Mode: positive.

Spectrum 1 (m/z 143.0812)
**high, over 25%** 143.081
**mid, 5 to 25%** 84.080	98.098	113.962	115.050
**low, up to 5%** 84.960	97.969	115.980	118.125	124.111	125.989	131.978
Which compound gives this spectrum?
Ion C6H11N2O2+, likely [M+H]+ of C6H10N2O2; structure open. tR 0.7 min.

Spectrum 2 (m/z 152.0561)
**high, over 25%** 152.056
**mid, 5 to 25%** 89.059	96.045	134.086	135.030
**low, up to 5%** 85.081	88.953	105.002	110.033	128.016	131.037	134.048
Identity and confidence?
The ion is C5H6N5O+. tR 0.7 min.

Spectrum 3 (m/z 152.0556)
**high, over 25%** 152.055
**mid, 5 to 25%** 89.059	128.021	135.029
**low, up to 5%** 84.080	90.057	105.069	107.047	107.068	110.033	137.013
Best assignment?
The ion is C5H6N5O+. This scan alone may not settle the call. tR 0.7 min.

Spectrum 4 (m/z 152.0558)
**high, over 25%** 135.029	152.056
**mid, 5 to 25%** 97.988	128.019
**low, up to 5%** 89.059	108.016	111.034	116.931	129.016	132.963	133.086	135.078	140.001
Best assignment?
Best ion formula, uncertain: C5H6N5O+. tR 0.7 min.

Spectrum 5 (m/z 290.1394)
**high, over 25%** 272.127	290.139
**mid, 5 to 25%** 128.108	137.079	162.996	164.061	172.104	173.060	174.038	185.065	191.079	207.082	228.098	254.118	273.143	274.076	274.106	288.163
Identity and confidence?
Ion C16H20NO4+, likely [M+H]+ of C16H19NO4; structure open. tR 0.8 min.
Peaks: m/z 290.139 precursor | m/z 274.106 C15H16NO4+ (CH4 lost) | m/z 272.127 C16H18NO3+ (H2O lost) | m/z 254.118 C16H16NO2+ (2 H2O lost) | m/z 173.060 C11H9O2+

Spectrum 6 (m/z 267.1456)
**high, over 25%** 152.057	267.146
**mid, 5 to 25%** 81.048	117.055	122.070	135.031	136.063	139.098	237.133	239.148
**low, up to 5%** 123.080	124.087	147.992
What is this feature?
Low-mass fragments fit 117.055 C5H9O3+. Candidate ion formulas, none certain: C12H19N4O3+ (score 0.14, explains 66%). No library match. tR 0.8 min.

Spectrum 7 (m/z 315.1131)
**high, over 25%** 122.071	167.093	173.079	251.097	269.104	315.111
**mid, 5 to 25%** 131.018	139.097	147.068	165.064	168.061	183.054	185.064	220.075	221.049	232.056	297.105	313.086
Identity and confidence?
Losses from the precursor: CH2O2 + H2O to 251.097. No formula scored well. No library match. tR 0.8 min.

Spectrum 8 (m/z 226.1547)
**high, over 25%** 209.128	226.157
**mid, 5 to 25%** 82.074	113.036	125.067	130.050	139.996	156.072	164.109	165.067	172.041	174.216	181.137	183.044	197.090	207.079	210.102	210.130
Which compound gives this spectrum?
Losses from the precursor: NH3 to 209.128. Candidate ion formulas, none certain: C11H20N3O2+ (score 0.15, explains 15%). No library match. tR 0.8 min.

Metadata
Source: Homo sapiens
Instrument: maXis impact HD
Extract: 90% ethanol-water
Material: stool (fecal swab)
Method: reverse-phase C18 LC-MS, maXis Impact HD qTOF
Dataset: American Gut Phase 1 - Metabolomics
